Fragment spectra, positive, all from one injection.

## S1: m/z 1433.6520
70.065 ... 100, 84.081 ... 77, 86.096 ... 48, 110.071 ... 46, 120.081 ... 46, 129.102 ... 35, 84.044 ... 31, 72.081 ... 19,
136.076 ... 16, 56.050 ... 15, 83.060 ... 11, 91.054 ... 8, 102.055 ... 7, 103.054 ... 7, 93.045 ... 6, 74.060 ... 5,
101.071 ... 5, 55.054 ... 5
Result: Low-mass fragments fit 136.076 C8H10NO+, 129.102 C6H13N2O+, 120.081 C8H10N+, 110.071 C5H8N3+, 103.054 C8H7+, 102.055 C4H8NO2+, 101.071 C4H9N2O+, 93.045 C5H5N2+, 91.054 C7H7+, 86.096 C5H12N+, 84.081 C5H10N+, 84.044 C4H6NO+, 83.060 C4H7N2+, 74.060 C3H8NO+, 72.081 C4H10N+, 70.065 C4H8N+, 56.050 C3H6N+. Elutes at 5.0 min.

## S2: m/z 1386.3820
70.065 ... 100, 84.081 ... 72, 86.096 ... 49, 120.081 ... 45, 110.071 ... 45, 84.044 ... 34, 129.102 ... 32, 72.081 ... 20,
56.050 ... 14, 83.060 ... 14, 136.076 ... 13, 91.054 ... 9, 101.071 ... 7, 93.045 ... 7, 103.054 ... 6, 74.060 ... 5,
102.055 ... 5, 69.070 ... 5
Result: Low-mass fragments fit 136.076 C8H10NO+, 129.102 C6H13N2O+, 120.081 C8H10N+, 110.071 C5H8N3+, 103.054 C8H7+, 101.071 C4H9N2O+, 93.045 C5H5N2+, 91.054 C7H7+, 86.096 C5H12N+, 84.081 C5H10N+, 84.044 C4H6NO+, 83.060 C4H7N2+, 72.081 C4H10N+, 70.065 C4H8N+, 56.050 C3H6N+. Elutes at 5.0 min.

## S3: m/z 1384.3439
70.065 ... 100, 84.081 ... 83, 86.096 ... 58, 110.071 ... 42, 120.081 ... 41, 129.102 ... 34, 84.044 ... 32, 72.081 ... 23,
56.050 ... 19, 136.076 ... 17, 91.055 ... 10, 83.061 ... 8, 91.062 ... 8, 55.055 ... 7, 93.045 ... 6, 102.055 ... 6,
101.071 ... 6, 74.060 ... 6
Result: Low-mass fragments fit 136.076 C8H10NO+, 129.102 C6H13N2O+, 120.081 C8H10N+, 110.071 C5H8N3+, 102.055 C4H8NO2+, 101.071 C4H9N2O+, 93.045 C5H5N2+, 91.055 C7H7+, 86.096 C5H12N+, 84.081 C5H10N+, 84.044 C4H6NO+, 83.061 C4H7N2+, 74.060 C3H8NO+, 72.081 C4H10N+, 70.065 C4H8N+, 56.050 C3H6N+, 55.055 C4H7+. Elutes at 5.0 min.

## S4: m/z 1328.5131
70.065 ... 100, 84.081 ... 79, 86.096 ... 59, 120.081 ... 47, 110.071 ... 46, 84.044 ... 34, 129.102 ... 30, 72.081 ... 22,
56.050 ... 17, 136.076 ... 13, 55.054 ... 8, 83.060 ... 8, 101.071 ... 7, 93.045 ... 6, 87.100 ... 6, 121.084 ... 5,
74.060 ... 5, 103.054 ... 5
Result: Low-mass fragments fit 136.076 C8H10NO+, 129.102 C6H13N2O+, 120.081 C8H10N+, 110.071 C5H8N3+, 101.071 C4H9N2O+, 93.045 C5H5N2+, 86.096 C5H12N+, 84.081 C5H10N+, 84.044 C4H6NO+, 83.060 C4H7N2+, 72.081 C4H10N+, 70.065 C4H8N+, 56.050 C3H6N+, 55.054 C4H7+. Elutes at 5.0 min.

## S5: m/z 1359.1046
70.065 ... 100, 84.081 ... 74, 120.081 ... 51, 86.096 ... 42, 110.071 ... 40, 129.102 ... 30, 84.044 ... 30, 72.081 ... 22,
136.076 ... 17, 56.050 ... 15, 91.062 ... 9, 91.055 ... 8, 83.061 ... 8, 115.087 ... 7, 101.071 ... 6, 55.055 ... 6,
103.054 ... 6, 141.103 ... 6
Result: Low-mass fragments fit 141.103 C7H13N2O+, 136.076 C8H10NO+, 129.102 C6H13N2O+, 120.081 C8H10N+, 115.087 C5H11N2O+, 110.071 C5H8N3+, 103.054 C8H7+, 101.071 C4H9N2O+, 91.055 C7H7+, 86.096 C5H12N+, 84.081 C5H10N+, 84.044 C4H6NO+, 83.061 C4H7N2+, 72.081 C4H10N+, 70.065 C4H8N+, 56.050 C3H6N+, 55.055 C4H7+. Elutes at 5.0 min.

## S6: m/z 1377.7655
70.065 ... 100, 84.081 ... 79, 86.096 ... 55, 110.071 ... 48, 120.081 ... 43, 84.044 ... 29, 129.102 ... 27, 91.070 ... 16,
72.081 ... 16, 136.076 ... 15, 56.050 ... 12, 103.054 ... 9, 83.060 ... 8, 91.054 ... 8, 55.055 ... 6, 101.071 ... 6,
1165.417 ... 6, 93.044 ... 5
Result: Low-mass fragments fit 136.076 C8H10NO+, 129.102 C6H13N2O+, 120.081 C8H10N+, 110.071 C5H8N3+, 103.054 C8H7+, 101.071 C4H9N2O+, 93.044 C5H5N2+, 91.054 C7H7+, 86.096 C5H12N+, 84.081 C5H10N+, 84.044 C4H6NO+, 83.060 C4H7N2+, 72.081 C4H10N+, 70.065 C4H8N+, 56.050 C3H6N+, 55.055 C4H7+. Elutes at 5.0 min.

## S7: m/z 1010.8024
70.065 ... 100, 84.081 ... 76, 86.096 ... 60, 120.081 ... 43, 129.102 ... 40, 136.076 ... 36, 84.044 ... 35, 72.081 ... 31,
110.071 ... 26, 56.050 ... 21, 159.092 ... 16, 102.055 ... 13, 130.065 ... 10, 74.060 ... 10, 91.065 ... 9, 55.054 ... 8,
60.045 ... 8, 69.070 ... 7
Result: Low-mass fragments fit 159.092 C10H11N2+, 136.076 C8H10NO+, 130.065 C9H8N+, 129.102 C6H13N2O+, 120.081 C8H10N+, 110.071 C5H8N3+, 102.055 C4H8NO2+, 86.096 C5H12N+, 84.081 C5H10N+, 84.044 C4H6NO+, 74.060 C3H8NO+, 72.081 C4H10N+, 70.065 C4H8N+, 69.070 C5H9+, 60.045 C2H6NO+, 56.050 C3H6N+, 55.054 C4H7+. Elutes at 5.0 min.

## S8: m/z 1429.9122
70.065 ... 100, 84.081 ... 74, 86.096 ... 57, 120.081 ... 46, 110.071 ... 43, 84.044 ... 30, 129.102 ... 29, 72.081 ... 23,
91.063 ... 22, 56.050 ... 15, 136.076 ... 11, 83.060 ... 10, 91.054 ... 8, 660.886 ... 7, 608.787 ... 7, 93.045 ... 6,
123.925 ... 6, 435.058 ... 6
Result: Low-mass fragments fit 136.076 C8H10NO+, 129.102 C6H13N2O+, 120.081 C8H10N+, 110.071 C5H8N3+, 93.045 C5H5N2+, 91.054 C7H7+, 86.096 C5H12N+, 84.081 C5H10N+, 84.044 C4H6NO+, 83.060 C4H7N2+, 72.081 C4H10N+, 70.065 C4H8N+, 56.050 C3H6N+. Elutes at 5.0 min.

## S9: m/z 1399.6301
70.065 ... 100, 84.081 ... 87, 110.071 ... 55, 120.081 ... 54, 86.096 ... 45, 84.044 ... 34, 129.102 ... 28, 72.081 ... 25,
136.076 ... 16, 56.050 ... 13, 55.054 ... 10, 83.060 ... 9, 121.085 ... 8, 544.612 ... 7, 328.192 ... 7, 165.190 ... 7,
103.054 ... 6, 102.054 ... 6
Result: Low-mass fragments fit 129.102 C6H13N2O+, 120.081 C8H10N+, 110.071 C5H8N3+, 103.054 C8H7+, 102.054 C4H8NO2+, 86.096 C5H12N+, 84.081 C5H10N+, 84.044 C4H6NO+, 83.060 C4H7N2+, 72.081 C4H10N+, 70.065 C4H8N+, 56.050 C3H6N+, 55.054 C4H7+. Elutes at 5.0 min.

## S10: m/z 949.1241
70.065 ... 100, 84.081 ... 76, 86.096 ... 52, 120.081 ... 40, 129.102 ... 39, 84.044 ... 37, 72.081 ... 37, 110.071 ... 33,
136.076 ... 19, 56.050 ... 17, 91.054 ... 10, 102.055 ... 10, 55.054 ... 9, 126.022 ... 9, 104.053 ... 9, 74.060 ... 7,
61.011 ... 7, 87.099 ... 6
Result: Low-mass fragments fit 136.076 C8H10NO+, 129.102 C6H13N2O+, 120.081 C8H10N+, 110.071 C5H8N3+, 102.055 C4H8NO2+, 91.054 C7H7+, 86.096 C5H12N+, 84.081 C5H10N+, 84.044 C4H6NO+, 74.060 C3H8NO+, 72.081 C4H10N+, 70.065 C4H8N+, 56.050 C3H6N+, 55.054 C4H7+. Elutes at 5.0 min.

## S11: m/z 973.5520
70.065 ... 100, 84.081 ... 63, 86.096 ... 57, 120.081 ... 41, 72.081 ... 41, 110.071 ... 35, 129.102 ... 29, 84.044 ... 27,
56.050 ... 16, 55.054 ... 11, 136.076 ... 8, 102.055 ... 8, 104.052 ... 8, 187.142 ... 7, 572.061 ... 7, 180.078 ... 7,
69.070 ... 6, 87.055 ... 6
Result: Low-mass fragments fit 136.076 C8H10NO+, 129.102 C6H13N2O+, 120.081 C8H10N+, 110.071 C5H8N3+, 102.055 C4H8NO2+, 87.055 C3H7N2O+, 86.096 C5H12N+, 84.081 C5H10N+, 84.044 C4H6NO+, 72.081 C4H10N+, 70.065 C4H8N+, 69.070 C5H9+, 56.050 C3H6N+, 55.054 C4H7+. Elutes at 5.1 min.

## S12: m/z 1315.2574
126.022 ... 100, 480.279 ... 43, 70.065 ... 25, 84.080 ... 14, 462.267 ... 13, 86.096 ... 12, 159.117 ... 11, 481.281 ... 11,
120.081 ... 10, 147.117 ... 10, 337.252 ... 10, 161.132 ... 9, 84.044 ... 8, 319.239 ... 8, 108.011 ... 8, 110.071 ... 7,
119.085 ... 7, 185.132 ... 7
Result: Low-mass fragments fit 161.132 C12H17+, 159.117 C12H15+, 147.117 C11H15+, 120.081 C8H10N+, 119.085 C9H11+, 110.071 C5H8N3+, 86.096 C5H12N+, 84.080 C5H10N+, 84.044 C4H6NO+, 70.065 C4H8N+. Elutes at 5.1 min.

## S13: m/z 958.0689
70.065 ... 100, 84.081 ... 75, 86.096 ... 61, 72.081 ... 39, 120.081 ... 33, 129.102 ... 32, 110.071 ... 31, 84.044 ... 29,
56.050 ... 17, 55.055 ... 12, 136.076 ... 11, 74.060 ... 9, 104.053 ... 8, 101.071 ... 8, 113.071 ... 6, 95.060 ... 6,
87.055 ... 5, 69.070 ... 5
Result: Low-mass fragments fit 136.076 C8H10NO+, 129.102 C6H13N2O+, 120.081 C8H10N+, 113.071 C5H9N2O+, 110.071 C5H8N3+, 101.071 C4H9N2O+, 95.060 C5H7N2+, 87.055 C3H7N2O+, 86.096 C5H12N+, 84.081 C5H10N+, 84.044 C4H6NO+, 74.060 C3H8NO+, 72.081 C4H10N+, 70.065 C4H8N+, 69.070 C5H9+, 56.050 C3H6N+, 55.055 C4H7+. Elutes at 5.2 min.

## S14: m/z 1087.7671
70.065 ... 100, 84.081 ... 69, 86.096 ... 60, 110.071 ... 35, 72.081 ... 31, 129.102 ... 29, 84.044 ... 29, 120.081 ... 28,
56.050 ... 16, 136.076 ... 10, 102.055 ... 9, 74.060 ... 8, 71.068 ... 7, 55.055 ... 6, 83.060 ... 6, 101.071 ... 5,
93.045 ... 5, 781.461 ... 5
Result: Low-mass fragments fit 136.076 C8H10NO+, 129.102 C6H13N2O+, 120.081 C8H10N+, 110.071 C5H8N3+, 102.055 C4H8NO2+, 101.071 C4H9N2O+, 86.096 C5H12N+, 84.081 C5H10N+, 84.044 C4H6NO+, 83.060 C4H7N2+, 74.060 C3H8NO+, 72.081 C4H10N+, 70.065 C4H8N+, 56.050 C3H6N+, 55.055 C4H7+. Elutes at 5.2 min.

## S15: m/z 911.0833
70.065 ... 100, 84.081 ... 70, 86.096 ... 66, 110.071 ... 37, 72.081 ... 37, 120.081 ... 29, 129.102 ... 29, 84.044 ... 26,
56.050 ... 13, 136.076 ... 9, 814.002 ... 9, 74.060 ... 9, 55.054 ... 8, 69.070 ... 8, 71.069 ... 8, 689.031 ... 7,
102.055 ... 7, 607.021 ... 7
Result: Low-mass fragments fit 136.076 C8H10NO+, 129.102 C6H13N2O+, 120.081 C8H10N+, 110.071 C5H8N3+, 102.055 C4H8NO2+, 86.096 C5H12N+, 84.081 C5H10N+, 84.044 C4H6NO+, 74.060 C3H8NO+, 72.081 C4H10N+, 70.065 C4H8N+, 69.070 C5H9+, 56.050 C3H6N+, 55.054 C4H7+. Elutes at 5.2 min.

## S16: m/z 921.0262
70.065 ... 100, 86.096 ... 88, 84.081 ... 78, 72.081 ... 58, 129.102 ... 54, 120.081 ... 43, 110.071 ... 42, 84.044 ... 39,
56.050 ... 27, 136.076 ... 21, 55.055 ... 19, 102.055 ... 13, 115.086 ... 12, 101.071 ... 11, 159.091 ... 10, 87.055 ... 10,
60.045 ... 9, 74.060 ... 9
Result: Low-mass fragments fit 159.091 C10H11N2+, 136.076 C8H10NO+, 129.102 C6H13N2O+, 120.081 C8H10N+, 115.086 C5H11N2O+, 110.071 C5H8N3+, 102.055 C4H8NO2+, 101.071 C4H9N2O+, 87.055 C3H7N2O+, 86.096 C5H12N+, 84.081 C5H10N+, 84.044 C4H6NO+, 74.060 C3H8NO+, 72.081 C4H10N+, 70.065 C4H8N+, 60.045 C2H6NO+, 56.050 C3H6N+, 55.055 C4H7+. Elutes at 5.2 min.

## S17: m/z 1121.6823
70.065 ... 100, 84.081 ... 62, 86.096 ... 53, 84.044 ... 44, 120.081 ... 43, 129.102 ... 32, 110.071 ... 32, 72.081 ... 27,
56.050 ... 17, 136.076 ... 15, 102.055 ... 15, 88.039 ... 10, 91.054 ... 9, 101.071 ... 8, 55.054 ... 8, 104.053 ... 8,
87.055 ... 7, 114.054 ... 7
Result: Low-mass fragments fit 136.076 C8H10NO+, 129.102 C6H13N2O+, 120.081 C8H10N+, 114.054 C5H8NO2+, 110.071 C5H8N3+, 102.055 C4H8NO2+, 101.071 C4H9N2O+, 91.054 C7H7+, 88.039 C3H6NO2+, 87.055 C3H7N2O+, 86.096 C5H12N+, 84.081 C5H10N+, 84.044 C4H6NO+, 72.081 C4H10N+, 70.065 C4H8N+, 56.050 C3H6N+, 55.054 C4H7+. Elutes at 5.3 min.

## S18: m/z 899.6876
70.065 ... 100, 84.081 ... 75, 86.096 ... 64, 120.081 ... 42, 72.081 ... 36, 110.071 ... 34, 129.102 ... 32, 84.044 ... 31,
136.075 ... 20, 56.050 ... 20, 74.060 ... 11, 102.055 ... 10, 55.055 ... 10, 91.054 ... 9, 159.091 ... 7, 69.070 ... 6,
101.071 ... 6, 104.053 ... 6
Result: Low-mass fragments fit 136.075 C8H10NO+, 129.102 C6H13N2O+, 120.081 C8H10N+, 110.071 C5H8N3+, 102.055 C4H8NO2+, 101.071 C4H9N2O+, 91.054 C7H7+, 86.096 C5H12N+, 84.081 C5H10N+, 84.044 C4H6NO+, 74.060 C3H8NO+, 72.081 C4H10N+, 70.065 C4H8N+, 69.070 C5H9+, 56.050 C3H6N+, 55.055 C4H7+. Elutes at 5.3 min.

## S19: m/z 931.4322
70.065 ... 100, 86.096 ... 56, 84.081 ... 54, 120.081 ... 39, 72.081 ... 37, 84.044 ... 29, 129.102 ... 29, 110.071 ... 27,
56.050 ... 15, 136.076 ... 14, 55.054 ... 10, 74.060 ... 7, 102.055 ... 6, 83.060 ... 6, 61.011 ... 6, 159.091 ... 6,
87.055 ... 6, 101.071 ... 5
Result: Low-mass fragments fit 136.076 C8H10NO+, 129.102 C6H13N2O+, 120.081 C8H10N+, 110.071 C5H8N3+, 102.055 C4H8NO2+, 101.071 C4H9N2O+, 87.055 C3H7N2O+, 86.096 C5H12N+, 84.081 C5H10N+, 84.044 C4H6NO+, 83.060 C4H7N2+, 74.060 C3H8NO+, 72.081 C4H10N+, 70.065 C4H8N+, 56.050 C3H6N+, 55.054 C4H7+. Elutes at 5.3 min.

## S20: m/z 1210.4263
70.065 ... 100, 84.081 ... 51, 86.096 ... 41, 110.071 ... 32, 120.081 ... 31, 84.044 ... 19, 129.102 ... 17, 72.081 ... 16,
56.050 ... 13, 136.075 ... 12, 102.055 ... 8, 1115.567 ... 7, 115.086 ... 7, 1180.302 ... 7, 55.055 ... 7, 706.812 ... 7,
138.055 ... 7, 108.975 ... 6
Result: Low-mass fragments fit 138.055 C7H8NO2+, 136.075 C8H10NO+, 129.102 C6H13N2O+, 120.081 C8H10N+, 110.071 C5H8N3+, 102.055 C4H8NO2+, 86.096 C5H12N+, 84.081 C5H10N+, 84.044 C4H6NO+, 72.081 C4H10N+, 70.065 C4H8N+, 56.050 C3H6N+, 55.055 C4H7+. Elutes at 5.3 min.

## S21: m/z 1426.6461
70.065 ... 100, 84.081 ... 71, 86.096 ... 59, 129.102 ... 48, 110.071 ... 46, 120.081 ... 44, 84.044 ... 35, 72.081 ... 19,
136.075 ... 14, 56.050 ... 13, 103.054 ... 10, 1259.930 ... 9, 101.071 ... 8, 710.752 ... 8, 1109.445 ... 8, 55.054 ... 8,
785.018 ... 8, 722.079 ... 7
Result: Low-mass fragments fit 136.075 C8H10NO+, 129.102 C6H13N2O+, 120.081 C8H10N+, 110.071 C5H8N3+, 103.054 C8H7+, 101.071 C4H9N2O+, 86.096 C5H12N+, 84.081 C5H10N+, 84.044 C4H6NO+, 72.081 C4H10N+, 70.065 C4H8N+, 56.050 C3H6N+, 55.054 C4H7+. Elutes at 5.3 min.

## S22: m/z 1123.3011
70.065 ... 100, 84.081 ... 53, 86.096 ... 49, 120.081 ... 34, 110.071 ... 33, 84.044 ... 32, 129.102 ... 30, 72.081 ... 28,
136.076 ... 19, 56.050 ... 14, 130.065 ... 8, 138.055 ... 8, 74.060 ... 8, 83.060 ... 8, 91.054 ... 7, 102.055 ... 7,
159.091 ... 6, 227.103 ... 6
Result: Low-mass fragments fit 159.091 C10H11N2+, 138.055 C7H8NO2+, 136.076 C8H10NO+, 130.065 C9H8N+, 129.102 C6H13N2O+, 120.081 C8H10N+, 110.071 C5H8N3+, 102.055 C4H8NO2+, 91.054 C7H7+, 86.096 C5H12N+, 84.081 C5H10N+, 84.044 C4H6NO+, 83.060 C4H7N2+, 74.060 C3H8NO+, 72.081 C4H10N+, 70.065 C4H8N+, 56.050 C3H6N+. Elutes at 5.3 min.

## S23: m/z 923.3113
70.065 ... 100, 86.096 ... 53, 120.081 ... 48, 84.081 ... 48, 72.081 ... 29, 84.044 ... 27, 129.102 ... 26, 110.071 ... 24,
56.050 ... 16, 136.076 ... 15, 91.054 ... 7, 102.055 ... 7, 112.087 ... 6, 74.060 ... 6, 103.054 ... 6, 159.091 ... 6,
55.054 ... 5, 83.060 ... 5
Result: Low-mass fragments fit 159.091 C10H11N2+, 136.076 C8H10NO+, 129.102 C6H13N2O+, 120.081 C8H10N+, 112.087 C5H10N3+, 110.071 C5H8N3+, 103.054 C8H7+, 102.055 C4H8NO2+, 91.054 C7H7+, 86.096 C5H12N+, 84.081 C5H10N+, 84.044 C4H6NO+, 83.060 C4H7N2+, 74.060 C3H8NO+, 72.081 C4H10N+, 70.065 C4H8N+, 56.050 C3H6N+, 55.054 C4H7+. Elutes at 5.3 min.

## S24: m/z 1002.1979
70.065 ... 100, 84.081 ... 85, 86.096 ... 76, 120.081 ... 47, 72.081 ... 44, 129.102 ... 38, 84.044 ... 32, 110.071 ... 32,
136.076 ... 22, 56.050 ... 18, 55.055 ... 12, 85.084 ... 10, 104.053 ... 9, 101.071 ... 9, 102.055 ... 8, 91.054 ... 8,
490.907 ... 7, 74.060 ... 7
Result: Low-mass fragments fit 136.076 C8H10NO+, 129.102 C6H13N2O+, 120.081 C8H10N+, 110.071 C5H8N3+, 102.055 C4H8NO2+, 101.071 C4H9N2O+, 91.054 C7H7+, 86.096 C5H12N+, 84.081 C5H10N+, 84.044 C4H6NO+, 74.060 C3H8NO+, 72.081 C4H10N+, 70.065 C4H8N+, 56.050 C3H6N+, 55.055 C4H7+. Elutes at 5.3 min.

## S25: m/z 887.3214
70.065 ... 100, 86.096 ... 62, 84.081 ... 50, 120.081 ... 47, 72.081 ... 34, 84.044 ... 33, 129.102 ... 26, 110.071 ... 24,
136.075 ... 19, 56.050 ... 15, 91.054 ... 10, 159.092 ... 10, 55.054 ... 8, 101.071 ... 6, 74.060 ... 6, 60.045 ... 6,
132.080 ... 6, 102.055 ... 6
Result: Low-mass fragments fit 159.092 C10H11N2+, 136.075 C8H10NO+, 129.102 C6H13N2O+, 120.081 C8H10N+, 110.071 C5H8N3+, 102.055 C4H8NO2+, 101.071 C4H9N2O+, 91.054 C7H7+, 86.096 C5H12N+, 84.081 C5H10N+, 84.044 C4H6NO+, 74.060 C3H8NO+, 72.081 C4H10N+, 70.065 C4H8N+, 60.045 C2H6NO+, 56.050 C3H6N+, 55.054 C4H7+. Elutes at 5.3 min.

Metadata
Source: Mus musculus
Mass spectrometer: Q Exactive
Extract: 70% methanol
Material: ileum
Project: BAAT knockout mouse metabolome
